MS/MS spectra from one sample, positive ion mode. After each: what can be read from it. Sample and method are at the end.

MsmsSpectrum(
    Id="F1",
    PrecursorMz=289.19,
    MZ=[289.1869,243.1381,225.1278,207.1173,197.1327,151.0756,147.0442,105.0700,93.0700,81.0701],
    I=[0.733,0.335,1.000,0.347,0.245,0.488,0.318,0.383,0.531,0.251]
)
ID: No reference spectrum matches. No formula scored well. Low-mass fragments fit 105.0700 C8H9+, 93.0700 C7H9+, 81.0701 C6H9+. RT = 535 s

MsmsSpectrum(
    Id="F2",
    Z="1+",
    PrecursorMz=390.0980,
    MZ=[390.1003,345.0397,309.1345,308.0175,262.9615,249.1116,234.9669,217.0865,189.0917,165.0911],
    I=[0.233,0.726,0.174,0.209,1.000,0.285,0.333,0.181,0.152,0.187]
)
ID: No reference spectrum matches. No formula scored well. RT = 520 s

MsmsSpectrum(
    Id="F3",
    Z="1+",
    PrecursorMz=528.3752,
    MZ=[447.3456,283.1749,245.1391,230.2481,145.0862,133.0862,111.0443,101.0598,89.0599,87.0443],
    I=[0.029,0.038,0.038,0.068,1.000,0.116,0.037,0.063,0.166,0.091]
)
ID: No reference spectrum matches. No formula scored well. Low-mass fragments fit 145.0862 C7H13O3+, 133.0862 C6H13O3+, 101.0598 C5H9O2+, 89.0599 C4H9O2+, 87.0443 C4H7O2+. Possible markers: 89.0599 (polyethylene glycol unit). RT = 558 s

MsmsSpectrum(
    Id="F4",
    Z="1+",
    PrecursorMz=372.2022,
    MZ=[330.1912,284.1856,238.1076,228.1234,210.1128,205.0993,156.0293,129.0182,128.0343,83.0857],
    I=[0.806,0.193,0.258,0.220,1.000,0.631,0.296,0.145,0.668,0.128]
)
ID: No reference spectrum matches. No formula scored well. Low-mass fragments fit 128.0343 C5H6NO3+, 83.0857 C6H11+. RT = 520 s

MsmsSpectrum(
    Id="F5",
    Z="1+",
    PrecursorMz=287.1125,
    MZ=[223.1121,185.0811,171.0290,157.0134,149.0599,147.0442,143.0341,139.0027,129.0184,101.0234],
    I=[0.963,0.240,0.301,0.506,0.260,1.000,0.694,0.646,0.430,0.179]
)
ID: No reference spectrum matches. No formula scored well. Low-mass fragments fit 157.0134 C6H5O5+, 143.0341 C6H7O4+, 101.0234 C4H5O3+. RT = 547 s

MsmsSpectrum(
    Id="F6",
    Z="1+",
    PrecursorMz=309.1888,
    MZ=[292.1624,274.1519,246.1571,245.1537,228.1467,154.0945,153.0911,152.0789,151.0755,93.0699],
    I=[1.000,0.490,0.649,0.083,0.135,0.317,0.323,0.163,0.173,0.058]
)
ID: Ion formula probably C17H26NO4+. The selected precursor is its M+1 isotope peak. RT = 486 s

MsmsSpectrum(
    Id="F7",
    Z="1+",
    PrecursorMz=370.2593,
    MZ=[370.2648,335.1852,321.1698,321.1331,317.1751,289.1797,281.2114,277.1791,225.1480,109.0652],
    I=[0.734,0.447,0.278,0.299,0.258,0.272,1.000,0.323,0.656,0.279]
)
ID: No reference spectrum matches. No formula scored well. Low-mass fragments fit 109.0652 C7H9O+. RT = 482 s

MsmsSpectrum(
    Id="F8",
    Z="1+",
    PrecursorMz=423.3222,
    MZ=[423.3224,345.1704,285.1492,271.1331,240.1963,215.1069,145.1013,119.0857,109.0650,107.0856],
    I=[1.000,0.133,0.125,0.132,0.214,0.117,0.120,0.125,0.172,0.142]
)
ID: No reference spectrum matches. No formula scored well. Low-mass fragments fit 145.1013 C11H13+, 119.0857 C9H11+, 109.0650 C7H9O+, 107.0856 C8H11+. RT = 497 s

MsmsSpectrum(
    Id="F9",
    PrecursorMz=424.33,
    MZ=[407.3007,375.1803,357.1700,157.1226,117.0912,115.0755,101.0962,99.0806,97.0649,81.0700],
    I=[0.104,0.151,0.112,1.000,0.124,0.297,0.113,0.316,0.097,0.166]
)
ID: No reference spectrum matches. No formula scored well. Low-mass fragments fit 157.1226 C9H17O2+, 117.0912 C6H13O2+, 115.0755 C6H11O2+, 101.0962 C6H13O+, 99.0806 C6H11O+, 97.0649 C6H9O+, 81.0700 C6H9+. RT = 552 s

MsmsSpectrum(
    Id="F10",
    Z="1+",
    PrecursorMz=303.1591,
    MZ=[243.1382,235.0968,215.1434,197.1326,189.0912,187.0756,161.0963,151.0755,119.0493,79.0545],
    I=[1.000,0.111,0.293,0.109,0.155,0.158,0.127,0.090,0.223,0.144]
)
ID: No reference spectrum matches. No formula scored well. Low-mass fragments fit 79.0545 C6H7+. RT = 555 s

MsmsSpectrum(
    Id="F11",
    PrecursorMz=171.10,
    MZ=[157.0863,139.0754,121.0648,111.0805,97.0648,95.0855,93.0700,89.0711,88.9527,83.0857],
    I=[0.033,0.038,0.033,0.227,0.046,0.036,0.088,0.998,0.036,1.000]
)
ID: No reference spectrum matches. No formula scored well. Low-mass fragments fit 111.0805 C7H11O+, 93.0700 C7H9+, 83.0857 C6H11+. RT = 492 s

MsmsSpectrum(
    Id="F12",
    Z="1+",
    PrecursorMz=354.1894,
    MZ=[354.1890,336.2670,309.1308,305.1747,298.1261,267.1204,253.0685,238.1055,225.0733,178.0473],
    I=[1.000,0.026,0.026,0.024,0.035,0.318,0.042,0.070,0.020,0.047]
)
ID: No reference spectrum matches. No formula scored well. RT = 540 s

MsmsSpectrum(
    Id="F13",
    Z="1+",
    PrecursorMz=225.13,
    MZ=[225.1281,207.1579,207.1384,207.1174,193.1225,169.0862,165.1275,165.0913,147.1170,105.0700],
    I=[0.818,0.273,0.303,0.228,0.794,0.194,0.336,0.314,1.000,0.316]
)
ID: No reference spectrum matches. No formula scored well. Low-mass fragments fit 165.1275 C11H17O+, 147.1170 C11H15+, 105.0700 C8H9+. RT = 492 s

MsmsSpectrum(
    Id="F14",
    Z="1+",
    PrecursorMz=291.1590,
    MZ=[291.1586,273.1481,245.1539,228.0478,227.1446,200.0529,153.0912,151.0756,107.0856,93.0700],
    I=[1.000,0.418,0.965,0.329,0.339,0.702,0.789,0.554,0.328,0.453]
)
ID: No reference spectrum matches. No formula scored well. Low-mass fragments fit 107.0856 C8H11+, 93.0700 C7H9+. RT = 496 s

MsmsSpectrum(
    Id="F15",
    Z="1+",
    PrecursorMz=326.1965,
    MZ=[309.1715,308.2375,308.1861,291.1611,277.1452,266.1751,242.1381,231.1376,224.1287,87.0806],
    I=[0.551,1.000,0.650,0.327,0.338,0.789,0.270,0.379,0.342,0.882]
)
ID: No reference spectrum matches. No formula scored well. Low-mass fragments fit 87.0806 C5H11O+. RT = 492 s

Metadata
Source given for the study: environmental samples
Instrument: Q Exactive
Extract: solid-phase extraction (PPL)
Setting: coral reef, Moorea
Material: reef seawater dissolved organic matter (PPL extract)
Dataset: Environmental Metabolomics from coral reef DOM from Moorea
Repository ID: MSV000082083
